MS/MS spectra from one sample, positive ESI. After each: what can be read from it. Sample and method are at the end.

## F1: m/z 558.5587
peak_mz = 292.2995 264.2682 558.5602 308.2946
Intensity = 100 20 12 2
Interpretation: Ion C38H72NO+, likely [M+H-2H2O]+ of C38H75NO3; structure open. Estimated probability 0.79. RT 3677 s.
Peaks:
m/z 264.2682 C18H34N+
m/z 292.2995 C20H38N+
m/z 558.5602 C38H72NO+ (precursor)

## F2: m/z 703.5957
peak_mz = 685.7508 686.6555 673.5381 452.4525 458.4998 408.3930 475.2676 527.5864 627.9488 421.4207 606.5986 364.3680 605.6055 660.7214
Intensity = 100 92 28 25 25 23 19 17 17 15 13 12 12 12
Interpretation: Tentative composition C43H79N2O5+. This ion alone may not settle the call. RT 3684 s.

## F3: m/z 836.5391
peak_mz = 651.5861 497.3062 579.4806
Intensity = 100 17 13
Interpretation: Ion C46H79NO10P+, likely [M+H]+ of C46H78NO10P; structure open. Likely class: Glycerophospholipids. A better scan would help confirm this. Estimated probability 0.86. RT 3709 s.
Peaks:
m/z 497.3062 C30H44NO3P+•

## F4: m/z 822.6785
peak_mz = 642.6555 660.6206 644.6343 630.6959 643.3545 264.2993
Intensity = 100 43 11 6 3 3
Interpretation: Ion C49H92NO8+, likely [M+H]+ of C49H91NO8; structure open. A better scan would help confirm this. Estimated probability 0.92. RT 3688 s.
Peaks:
m/z 642.6555 C44H84NO+ (loss of C5H8O7)
m/z 644.6343 C43H82NO2+ (loss of C6H10O6)
m/z 660.6206 C47H80O+•

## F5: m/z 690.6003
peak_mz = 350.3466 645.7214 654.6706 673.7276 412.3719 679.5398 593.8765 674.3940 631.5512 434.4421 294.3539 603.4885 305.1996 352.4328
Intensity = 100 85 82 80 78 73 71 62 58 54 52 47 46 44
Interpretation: Tentative composition C43H80NO5+. A better scan would help confirm this. RT 3684 s.

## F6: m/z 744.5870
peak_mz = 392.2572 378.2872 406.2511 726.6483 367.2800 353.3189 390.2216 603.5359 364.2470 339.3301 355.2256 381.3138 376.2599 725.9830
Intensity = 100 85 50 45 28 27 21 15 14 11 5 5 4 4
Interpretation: Tentative composition C42H83NO7P+. A better scan would help confirm this. RT 3671 s.

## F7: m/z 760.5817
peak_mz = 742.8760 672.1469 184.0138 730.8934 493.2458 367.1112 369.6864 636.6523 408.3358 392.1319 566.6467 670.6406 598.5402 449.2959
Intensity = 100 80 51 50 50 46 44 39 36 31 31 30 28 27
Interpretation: Tentative composition C42H83NO8P+. RT 3693 s.

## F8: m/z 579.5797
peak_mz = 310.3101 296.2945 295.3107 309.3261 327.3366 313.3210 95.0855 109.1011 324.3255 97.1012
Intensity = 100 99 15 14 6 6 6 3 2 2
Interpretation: Likely N-[2-(heptadecanoylamino)ethyl]octadecanamide, CCCCCCCCCCCCCCCCCC(=O)NCCNC(=O)CCCCCCCCCCCCCCCC or a close isomer (C37H74N2O2, [M+H]+). Likely class: Fatty Acyls. Estimated probability 0.74. RT 3655 s.
Structure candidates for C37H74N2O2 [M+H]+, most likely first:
N-[2-(heptadecanoylamino)ethyl]octadecanamide, CCCCCCCCCCCCCCCCCC(=O)NCCNC(=O)CCCCCCCCCCCCCCCC, p=0.74
other, p=0.26
Peaks:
m/z 95.0855 C7H11+
m/z 295.3107 C19H39N2+
m/z 296.2945 C19H38NO+
m/z 309.3261 C20H41N2+
m/z 310.3101 C20H40NO+
m/z 313.3210 C19H41N2O+
m/z 327.3366 C20H43N2O+

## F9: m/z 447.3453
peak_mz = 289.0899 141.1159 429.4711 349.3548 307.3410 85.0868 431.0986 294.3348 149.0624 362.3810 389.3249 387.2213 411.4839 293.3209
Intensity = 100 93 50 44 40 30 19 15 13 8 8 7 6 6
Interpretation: Ion formula C28H47O4+; adduct and structure open. A better scan would help confirm this. Much of the strong signal is not assigned to this ion. RT 3742 s.

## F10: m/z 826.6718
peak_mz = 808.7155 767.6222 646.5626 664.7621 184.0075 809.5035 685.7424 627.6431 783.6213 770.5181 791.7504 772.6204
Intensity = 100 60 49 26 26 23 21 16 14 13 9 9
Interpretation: Tentative composition C48H92NO9+. A better scan would help confirm this. RT 3661 s.

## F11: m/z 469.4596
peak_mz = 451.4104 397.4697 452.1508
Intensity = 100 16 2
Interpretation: Tentative composition C30H61O3+. A better scan would help confirm this. Much of the strong signal is not assigned to this ion. RT 3656 s.

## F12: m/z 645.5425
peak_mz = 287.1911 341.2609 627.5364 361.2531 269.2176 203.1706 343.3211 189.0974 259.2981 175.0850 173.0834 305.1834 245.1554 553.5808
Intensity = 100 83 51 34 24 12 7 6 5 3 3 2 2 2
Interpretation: Tentative composition C41H73O5+. A better scan would help confirm this. Much of the strong signal is not assigned to this ion. RT 3680 s.

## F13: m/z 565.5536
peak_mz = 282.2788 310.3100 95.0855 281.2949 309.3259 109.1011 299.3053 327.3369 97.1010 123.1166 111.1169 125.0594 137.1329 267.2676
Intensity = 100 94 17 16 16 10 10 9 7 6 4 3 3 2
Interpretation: Small ions: 123.1166 C9H15+, 109.1011 C8H13+, 97.1010 C7H13+, 95.0855 C7H11+. RT 3674 s.

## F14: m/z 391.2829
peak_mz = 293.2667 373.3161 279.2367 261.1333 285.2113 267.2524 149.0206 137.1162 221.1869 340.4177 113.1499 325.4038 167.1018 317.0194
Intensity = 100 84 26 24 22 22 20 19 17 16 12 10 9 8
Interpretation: Tentative composition C24H39O4+. A better scan would help confirm this. RT 3674 s.

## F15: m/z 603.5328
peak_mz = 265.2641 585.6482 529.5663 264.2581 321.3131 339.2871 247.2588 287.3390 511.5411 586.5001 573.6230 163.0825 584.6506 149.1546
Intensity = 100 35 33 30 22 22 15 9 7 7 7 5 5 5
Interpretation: Tentative composition C39H71O4+. RT 3682 s.

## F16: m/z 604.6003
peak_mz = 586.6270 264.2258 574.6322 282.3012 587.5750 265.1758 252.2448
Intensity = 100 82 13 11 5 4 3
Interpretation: Ion formula C40H78NO2+; adduct and structure open. A better scan would help confirm this. Much of the strong signal is not assigned to this ion. RT 3657 s.

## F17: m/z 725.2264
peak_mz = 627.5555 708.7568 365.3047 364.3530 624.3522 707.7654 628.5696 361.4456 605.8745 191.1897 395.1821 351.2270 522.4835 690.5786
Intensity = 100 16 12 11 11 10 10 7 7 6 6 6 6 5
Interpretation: Tentative composition C33H41O18+. A better scan would help confirm this. Much of the strong signal is not assigned to this ion. RT 3666 s.

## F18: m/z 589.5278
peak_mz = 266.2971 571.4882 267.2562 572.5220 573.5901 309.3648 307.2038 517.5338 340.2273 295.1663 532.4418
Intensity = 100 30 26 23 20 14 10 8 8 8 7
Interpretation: Tentative composition C37H69N2O3+. This ion alone may not settle the call. Estimated probability 0.53. RT 3710 s.
Peaks:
m/z 517.5338 C36H69O+ (loss of CN2O2)

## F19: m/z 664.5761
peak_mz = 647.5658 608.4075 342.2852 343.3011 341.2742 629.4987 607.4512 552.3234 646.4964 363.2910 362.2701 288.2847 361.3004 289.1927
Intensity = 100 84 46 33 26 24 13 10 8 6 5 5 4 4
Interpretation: Tentative composition C41H76NO5+. The selected precursor is its M+2 isotope peak. RT 3683 s.

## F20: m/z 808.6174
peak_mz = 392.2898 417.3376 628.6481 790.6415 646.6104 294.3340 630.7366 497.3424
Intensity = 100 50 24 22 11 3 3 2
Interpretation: Tentative composition C47H87NO7P+. A better scan would help confirm this. RT 3699 s.

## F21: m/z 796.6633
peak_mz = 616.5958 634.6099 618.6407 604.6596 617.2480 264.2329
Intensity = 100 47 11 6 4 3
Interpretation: Likely the lipid HexCer 41:2;O2 (C47H89NO8, [M+H]+). Estimated probability 0.82. RT 3681 s.
Peaks:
m/z 616.5958 C45H76+•
m/z 634.6099 C41H80NO3+ (loss of C6H10O5)

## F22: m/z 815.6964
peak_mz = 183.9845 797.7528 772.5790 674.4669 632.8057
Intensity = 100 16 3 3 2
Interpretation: Tentative composition C47H96N2O6P+. Much of the strong signal is not assigned to this ion. RT 3654 s.

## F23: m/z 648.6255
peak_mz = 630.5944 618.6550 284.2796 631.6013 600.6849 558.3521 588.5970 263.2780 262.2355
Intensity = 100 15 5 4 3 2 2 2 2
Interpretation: Tentative composition C42H82NO3+. Estimated probability 0.54. RT 3655 s.
Peaks:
m/z 630.5944 C42H78O3+•

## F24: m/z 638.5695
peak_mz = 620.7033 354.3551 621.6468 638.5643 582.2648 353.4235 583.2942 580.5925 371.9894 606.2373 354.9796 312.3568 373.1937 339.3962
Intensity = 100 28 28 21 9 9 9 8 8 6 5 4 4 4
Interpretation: Tentative composition C39H76NO5+. A better scan would help confirm this. Much of the strong signal is not assigned to this ion. RT 3677 s.

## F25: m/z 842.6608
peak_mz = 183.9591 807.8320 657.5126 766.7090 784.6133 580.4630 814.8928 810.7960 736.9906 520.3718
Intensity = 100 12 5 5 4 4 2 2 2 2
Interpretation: Ion formula C48H93NO8P+; adduct and structure open. A better scan would help confirm this. Much of the strong signal is not assigned to this ion. RT 3663 s.

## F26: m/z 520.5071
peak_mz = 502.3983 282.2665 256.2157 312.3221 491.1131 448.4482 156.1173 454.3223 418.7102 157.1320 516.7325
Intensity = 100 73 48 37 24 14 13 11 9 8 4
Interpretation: Tentative composition C34H66NO2+. A better scan would help confirm this. Much of the strong signal is not assigned to this ion. RT 3739 s.

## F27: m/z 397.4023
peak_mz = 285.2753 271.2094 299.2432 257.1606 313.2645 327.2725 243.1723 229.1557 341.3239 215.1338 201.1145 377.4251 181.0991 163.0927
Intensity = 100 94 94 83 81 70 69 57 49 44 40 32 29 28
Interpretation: Tentative composition C26H53O2+. Much of the strong signal is not assigned to this ion. RT 3657 s.

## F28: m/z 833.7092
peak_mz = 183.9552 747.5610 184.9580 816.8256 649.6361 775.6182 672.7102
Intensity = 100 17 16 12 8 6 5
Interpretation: Tentative composition C47H98N2O7P+. A better scan would help confirm this. RT 3673 s.

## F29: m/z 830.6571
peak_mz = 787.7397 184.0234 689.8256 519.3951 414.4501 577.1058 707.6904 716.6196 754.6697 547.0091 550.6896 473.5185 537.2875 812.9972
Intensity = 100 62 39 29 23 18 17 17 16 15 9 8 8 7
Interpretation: Tentative composition C47H93NO8P+. A better scan would help confirm this. RT 3691 s.

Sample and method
Source: Mus musculus
Mass spectrometer: LTQ Orbitrap Velos
Study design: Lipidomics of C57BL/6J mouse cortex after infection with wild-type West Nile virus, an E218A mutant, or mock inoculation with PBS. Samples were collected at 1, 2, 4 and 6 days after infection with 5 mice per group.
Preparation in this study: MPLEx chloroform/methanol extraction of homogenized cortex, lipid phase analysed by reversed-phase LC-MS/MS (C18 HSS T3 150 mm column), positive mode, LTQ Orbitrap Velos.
Sample: time: 6 days; method: LC-MS/MS lipidomics, positive mode, C18 150 mm; strain: C57BL/6J; treatment: West Nile virus E218A mutant; material: brain cortex; extract: MPLEx chloroform/methanol, lipid phase
Data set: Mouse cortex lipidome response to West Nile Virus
Tags: omics, lipidomics, WNV
